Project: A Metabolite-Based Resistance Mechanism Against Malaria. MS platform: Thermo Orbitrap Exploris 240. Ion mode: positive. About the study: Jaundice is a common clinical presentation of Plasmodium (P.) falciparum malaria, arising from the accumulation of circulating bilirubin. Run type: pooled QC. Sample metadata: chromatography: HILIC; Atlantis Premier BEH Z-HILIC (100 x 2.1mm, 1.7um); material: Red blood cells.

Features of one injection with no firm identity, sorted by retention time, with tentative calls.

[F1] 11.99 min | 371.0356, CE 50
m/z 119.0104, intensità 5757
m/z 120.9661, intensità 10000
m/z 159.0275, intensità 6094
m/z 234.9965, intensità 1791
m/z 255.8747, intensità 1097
[M+Na]+ of C10H13N4O8P, probably Inosine-5'-monophosphate, O=c1nc[nH]c2c1ncn2C1OC(COP(=O)(O)O)C(O)C1O.

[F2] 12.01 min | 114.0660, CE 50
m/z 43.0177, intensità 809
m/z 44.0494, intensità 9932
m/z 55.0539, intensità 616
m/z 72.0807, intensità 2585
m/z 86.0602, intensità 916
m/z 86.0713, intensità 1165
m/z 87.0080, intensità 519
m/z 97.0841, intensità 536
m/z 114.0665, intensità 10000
[M+H]+ of C4H7N3O, probably Creatinine, CN1CC(=O)NC1=N. Likely class: Carboxylic acids and derivatives. Confidence 0.87.
Candidates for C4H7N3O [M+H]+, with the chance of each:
  Creatinine, CN1CC(=O)NC1=N: 0.87
  none of these: 0.13
Annotated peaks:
  43.0177: C2H3O+ (loss of C2H5N3)
  44.0494: C2H6N+ (loss of C2H2N2O)
  86.0713: C3H8N3+ (loss of CO)
  114.0665: precursor

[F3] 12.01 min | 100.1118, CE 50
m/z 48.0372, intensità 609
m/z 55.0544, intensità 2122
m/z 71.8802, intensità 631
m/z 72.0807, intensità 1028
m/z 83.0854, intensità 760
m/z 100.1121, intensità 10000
C6H14N+; most likely C6H13N as [M+H]+. No structure assigned. Likely class: Organonitrogen compounds. Confidence 0.85.
Candidates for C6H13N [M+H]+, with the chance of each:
  Cyclohexylamine, NC1CCCCC1: 0.18
  Hexamethyleneimine, C1CCCNCC1: 0.07
  1,2-dimethylcyclobutan-1-amine, CC1CCC1(C)N: 0.06
  none of these: 0.69
Annotated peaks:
  55.0544: C4H7+ (loss of C2H7N)
  72.0807: C4H10N+ (loss of C2H4)
  83.0854: C6H11+ (loss of NH3)
  100.1121: precursor

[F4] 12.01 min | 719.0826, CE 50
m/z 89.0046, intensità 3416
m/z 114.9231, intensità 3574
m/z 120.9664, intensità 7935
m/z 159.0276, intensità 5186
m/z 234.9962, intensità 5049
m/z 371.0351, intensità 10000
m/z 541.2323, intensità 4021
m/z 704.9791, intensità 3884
Ion formula C20H26N8NaO16P2+; adduct and structure open. Much of the strong signal is not assigned to this ion.

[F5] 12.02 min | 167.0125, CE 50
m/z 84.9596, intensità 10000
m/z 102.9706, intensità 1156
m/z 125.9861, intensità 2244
Reads as inorganic or metal-containing ion. A better scan would help confirm this. Confidence 0.78.

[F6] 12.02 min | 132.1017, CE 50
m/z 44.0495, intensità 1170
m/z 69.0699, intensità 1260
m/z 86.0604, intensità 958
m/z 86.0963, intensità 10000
[M+H]+ of C6H13NO2; probably Leucine, CC(C)CC(N)C(=O)O or a near isomer. Likely class: Carboxylic acids and derivatives. Confidence 0.83.
Candidates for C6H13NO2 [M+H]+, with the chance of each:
  Leucine, CC(C)CC(N)C(=O)O: 0.83
  none of these: 0.17
Annotated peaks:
  44.0495: C2H6N+ (loss of C4H8O2)
  69.0699: C5H9+ (loss of CH5NO2)
  86.0604: C4H8NO+ (loss of C2H6O)
  86.0963: C5H12N+ (loss of CH2O2)

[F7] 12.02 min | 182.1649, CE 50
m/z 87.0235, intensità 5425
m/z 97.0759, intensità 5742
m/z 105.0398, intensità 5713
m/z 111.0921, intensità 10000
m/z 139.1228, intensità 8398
C10H20N3+; most likely C10H19N3 as [M+H]+. No structure assigned. Confidence 0.72.
Annotated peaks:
  97.0759: C5H9N2+ (loss of C5H11N)
  111.0921: C6H11N2+ (loss of C4H9N)
  139.1228: C8H15N2+ (loss of C2H5N)

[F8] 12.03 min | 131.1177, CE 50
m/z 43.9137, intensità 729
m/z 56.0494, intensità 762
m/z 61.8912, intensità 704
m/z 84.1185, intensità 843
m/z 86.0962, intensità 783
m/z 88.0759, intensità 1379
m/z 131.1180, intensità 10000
C6H15N2O+; most likely C6H14N2O as [M+H]+. No structure assigned. Confidence 0.87.
Candidates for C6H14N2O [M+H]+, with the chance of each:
  1-Piperazineethanol, OCCN1CCNCC1: 0.11
  1-[(E)-3-aminoprop-2-enoxy]propan-2-amine, CC(N)COCC=CN: 0.04
  none of these: 0.85
Annotated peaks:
  56.0494: C3H6N+ (loss of C3H9NO)
  86.0962: C5H12N+ (loss of CH3NO)
  88.0759: C4H10NO+ (loss of C2H5N)
  131.1180: precursor

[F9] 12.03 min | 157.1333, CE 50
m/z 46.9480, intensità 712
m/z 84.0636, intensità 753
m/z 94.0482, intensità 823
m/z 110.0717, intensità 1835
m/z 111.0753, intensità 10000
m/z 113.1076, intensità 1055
Tentative composition C8H17N2O+. A better scan would help confirm this. Much of the strong signal is not assigned to this ion. The spectrum may be mixed.

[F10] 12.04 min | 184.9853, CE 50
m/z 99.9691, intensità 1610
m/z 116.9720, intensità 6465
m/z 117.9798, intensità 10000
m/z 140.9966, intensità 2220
Reads as inorganic or metal-containing ion. Confidence 0.65.

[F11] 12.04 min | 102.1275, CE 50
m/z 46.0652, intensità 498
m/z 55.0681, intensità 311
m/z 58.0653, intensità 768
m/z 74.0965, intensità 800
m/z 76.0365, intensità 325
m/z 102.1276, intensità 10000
C6H16N+; most likely C6H15N as [M+H]+. No structure assigned. Likely class: Organonitrogen compounds. Confidence 0.83.
Candidates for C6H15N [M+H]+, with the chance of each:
  Triethylamine, CCN(CC)CC: 0.41
  hexylamine, CCCCCCN: 0.26
  methanidyl(pentan-2-yl)azanium, [CH2-][NH2+]C(C)CCC: 0.06
  none of these: 0.27
Annotated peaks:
  46.0652: C2H8N+ (loss of C4H8)
  58.0653: C3H8N+ (loss of C3H8)
  74.0965: C4H12N+ (loss of C2H4)
  102.1276: precursor

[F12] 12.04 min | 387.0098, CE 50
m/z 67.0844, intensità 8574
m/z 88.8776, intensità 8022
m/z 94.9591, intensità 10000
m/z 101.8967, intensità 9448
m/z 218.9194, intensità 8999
Ion formula C10H13KN4O8P+; adduct and structure open. This ion alone may not settle the call. Much of the strong signal is not assigned to this ion.

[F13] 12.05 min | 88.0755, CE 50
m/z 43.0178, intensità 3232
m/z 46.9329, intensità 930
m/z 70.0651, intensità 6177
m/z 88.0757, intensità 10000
C4H10NO+; most likely C4H9NO as [M+H]+. No structure assigned. Confidence 0.83.
Candidates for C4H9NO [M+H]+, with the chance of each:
  2-(1-Aziridinyl)ethanol, OCCN1CC1: 0.32
  3-aminobut-3-en-2-ol, C=C(N)C(C)O: 0.05
  (1-methylaziridin-2-yl)methanol, CN1CC1CO: 0.03
  none of these: 0.60
Annotated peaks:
  43.0178: C2H3O+ (loss of C2H7N)
  70.0651: C4H8N+ (loss of H2O)
  88.0757: precursor

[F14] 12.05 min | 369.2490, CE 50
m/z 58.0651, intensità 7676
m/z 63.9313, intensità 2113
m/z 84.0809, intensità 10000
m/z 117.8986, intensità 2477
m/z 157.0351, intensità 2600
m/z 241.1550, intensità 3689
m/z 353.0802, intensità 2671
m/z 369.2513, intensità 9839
Tentative composition C18H33N4O4+. A better scan would help confirm this. Confidence 0.76.
Annotated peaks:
  58.0651: C3H8N+
  84.0809: C5H10N+
  157.0351: C4H5N4O3+
  241.1550: C12H21N2O3+ (loss of C6H12N2O)
  369.2513: precursor

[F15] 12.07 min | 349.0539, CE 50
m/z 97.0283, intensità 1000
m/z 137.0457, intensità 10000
[M+H]+ of C10H13N4O8P, probably Inosine-5'-monophosphate, O=c1nc[nH]c2c1ncn2C1OC(COP(=O)(O)O)C(O)C1O. Likely class: Purine nucleotides. Confidence 0.88.
Candidates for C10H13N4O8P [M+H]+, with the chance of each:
  Inosine-5'-monophosphate, O=c1nc[nH]c2c1ncn2C1OC(COP(=O)(O)O)C(O)C1O: 0.88
  none of these: 0.12
Annotated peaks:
  97.0283: C5H5O2+
  137.0457: C5H5N4O+ from *n1cnc2c(=O)nc[nH]c21

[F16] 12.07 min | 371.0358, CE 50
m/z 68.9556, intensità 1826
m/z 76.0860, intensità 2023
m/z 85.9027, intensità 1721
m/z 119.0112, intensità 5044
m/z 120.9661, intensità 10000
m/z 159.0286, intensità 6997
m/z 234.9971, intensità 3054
[M+Na]+ of C10H13N4O8P, probably Inosine-5'-monophosphate, O=c1nc[nH]c2c1ncn2C1OC(COP(=O)(O)O)C(O)C1O. Likely class: Purine nucleotides. Confidence 0.72.
Candidates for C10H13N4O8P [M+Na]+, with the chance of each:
  Inosine-5'-monophosphate, O=c1nc[nH]c2c1ncn2C1OC(COP(=O)(O)O)C(O)C1O: 0.72
  none of these: 0.28
Annotated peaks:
  234.9971: C5H9NaO7P+ (loss of C5H4N4O)

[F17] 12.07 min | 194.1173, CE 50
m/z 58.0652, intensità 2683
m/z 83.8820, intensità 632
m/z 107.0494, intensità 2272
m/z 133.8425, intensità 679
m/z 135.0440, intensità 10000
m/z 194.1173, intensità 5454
Neutral losses: C3H9N to 135.0440. Low-mass fragments fit 107.0494 C7H7O+, 58.0652 C3H8N+.

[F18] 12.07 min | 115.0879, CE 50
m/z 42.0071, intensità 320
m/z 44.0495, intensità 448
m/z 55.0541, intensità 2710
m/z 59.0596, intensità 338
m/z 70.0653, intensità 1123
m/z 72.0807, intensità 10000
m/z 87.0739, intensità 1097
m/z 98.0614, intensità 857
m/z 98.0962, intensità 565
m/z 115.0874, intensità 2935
Low-mass fragments fit 72.0807 C4H10N+, 70.0653 C4H8N+, 55.0541 C4H7+. The spectrum may be mixed.

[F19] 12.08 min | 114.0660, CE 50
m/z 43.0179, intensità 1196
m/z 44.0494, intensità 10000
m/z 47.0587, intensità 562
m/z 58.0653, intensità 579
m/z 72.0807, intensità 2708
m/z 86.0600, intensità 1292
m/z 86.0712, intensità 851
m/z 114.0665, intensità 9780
[M+H]+ of C4H7N3O, probably Creatinine, CN1CC(=O)NC1=N. Likely class: Carboxylic acids and derivatives. Confidence 0.87.
Candidates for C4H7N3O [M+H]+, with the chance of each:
  Creatinine, CN1CC(=O)NC1=N: 0.87
  none of these: 0.13
Annotated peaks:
  43.0179: C2H3O+ (loss of C2H5N3)
  44.0494: C2H6N+ (loss of C2H2N2O)
  58.0653: C3H8N+ (loss of CN2O)
  86.0712: C3H8N3+ (loss of CO)
  114.0665: precursor

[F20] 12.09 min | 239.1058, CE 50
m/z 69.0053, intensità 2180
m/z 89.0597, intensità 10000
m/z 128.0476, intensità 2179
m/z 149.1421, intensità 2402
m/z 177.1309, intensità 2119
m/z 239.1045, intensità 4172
Tentative composition C8H19N2O4S+. Confidence 0.60. The spectrum may be mixed.
Candidates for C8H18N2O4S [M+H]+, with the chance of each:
  4-(2-Hydroxyethyl)-1-piperazineethanesulfonic acid, O=S(=O)(O)CCN1CCN(CCO)CC1: 0.14
  none of these: 0.86
Annotated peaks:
  89.0597: C4H9O2+ (loss of C4H10N2O2S)
  239.1045: precursor

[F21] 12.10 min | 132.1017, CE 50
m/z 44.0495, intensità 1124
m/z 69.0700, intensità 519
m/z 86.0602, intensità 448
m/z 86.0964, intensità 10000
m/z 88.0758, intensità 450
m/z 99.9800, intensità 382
[M+H]+ of C6H13NO2; probably Leucine, CC(C)CC(N)C(=O)O or a near isomer. Likely class: Carboxylic acids and derivatives. Confidence 0.82.
Candidates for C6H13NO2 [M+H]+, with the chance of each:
  Leucine, CC(C)CC(N)C(=O)O: 0.82
  none of these: 0.18
Annotated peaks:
  44.0495: C2H6N+ (loss of C4H8O2)
  69.0700: C5H9+ (loss of CH5NO2)
  86.0602: C4H8NO+ (loss of C2H6O)
  86.0964: C5H12N+ (loss of CH2O2)
  88.0758: C4H10NO+ (loss of C2H4O)

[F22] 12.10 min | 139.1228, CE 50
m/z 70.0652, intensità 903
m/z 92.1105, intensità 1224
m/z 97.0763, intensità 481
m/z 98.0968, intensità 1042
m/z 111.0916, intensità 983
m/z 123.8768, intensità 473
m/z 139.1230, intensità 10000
Ion formula C8H15N2+; adduct and structure open. Confidence 1.00.
Annotated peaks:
  70.0652: C4H8N+ (loss of C4H7N)
  97.0763: C5H9N2+ (loss of C3H6)
  98.0968: C6H12N+ (loss of C2H3N)
  111.0916: C6H11N2+ (loss of C2H4)
  139.1230: precursor

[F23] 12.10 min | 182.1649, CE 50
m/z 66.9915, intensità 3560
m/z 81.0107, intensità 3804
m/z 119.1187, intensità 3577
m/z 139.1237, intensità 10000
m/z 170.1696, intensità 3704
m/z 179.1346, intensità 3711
Ion formula C10H20N3+; adduct and structure open. A better scan would help confirm this. Much of the strong signal is not assigned to this ion.

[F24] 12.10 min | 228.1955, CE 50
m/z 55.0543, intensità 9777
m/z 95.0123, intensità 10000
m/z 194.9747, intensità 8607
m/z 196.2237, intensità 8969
Ion formula C13H26NO2+; adduct and structure open.

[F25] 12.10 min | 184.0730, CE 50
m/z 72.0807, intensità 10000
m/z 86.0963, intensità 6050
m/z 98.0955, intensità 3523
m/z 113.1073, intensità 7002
Tentative composition C5H15NO4P+. Likely class: Organic phosphoric acids and derivatives. Confidence 0.68. The spectrum may be mixed.
Annotated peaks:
  72.0807: C4H10N+ (loss of CH5O4P)
  86.0963: C5H12N+ (loss of H3PO4)
